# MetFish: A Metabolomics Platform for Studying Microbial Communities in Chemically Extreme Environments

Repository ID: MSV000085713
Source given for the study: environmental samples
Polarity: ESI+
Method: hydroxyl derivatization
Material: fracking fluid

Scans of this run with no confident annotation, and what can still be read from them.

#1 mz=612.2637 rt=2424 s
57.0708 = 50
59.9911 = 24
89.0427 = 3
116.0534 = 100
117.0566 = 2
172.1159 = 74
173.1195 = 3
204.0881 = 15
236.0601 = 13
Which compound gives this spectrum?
Formula candidates: C33H42NO8S+ (score 0.51, explains 90%). If right, neutral C33H41NO8S, [M+H]+. If C33H42NO8S+: peaks explained: 236.0601 C8H14NO5S+, 204.0881 C8H14NO5+, 172.1159 C9H18NS+, 116.0534 C5H10NS+, 59.9911 CH2NS+, 57.0708 C4H9+.

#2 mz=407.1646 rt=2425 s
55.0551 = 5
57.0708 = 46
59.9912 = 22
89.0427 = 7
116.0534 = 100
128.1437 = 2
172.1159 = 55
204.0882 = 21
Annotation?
Formula candidates: C20H27N2O5S+ (score 0.42, explains 100%). Small ions: 57.0708 C4H9+, 55.0551 C4H7+.

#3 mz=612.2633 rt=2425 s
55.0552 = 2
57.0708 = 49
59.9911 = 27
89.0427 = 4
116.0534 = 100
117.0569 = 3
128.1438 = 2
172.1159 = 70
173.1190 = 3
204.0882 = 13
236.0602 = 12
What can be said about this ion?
Formula candidates: C33H42NO8S+ (score 0.54, explains 87%). If right, neutral C33H41NO8S, [M+H]+. If C33H42NO8S+: fragment formulas: 236.0602 C8H14NO5S+, 204.0882 C8H14NO5+, 172.1159 C9H18NS+, 116.0534 C5H10NS+, 89.0427 C4H9S+, 59.9911 CH2NS+, 57.0708 C4H9+.
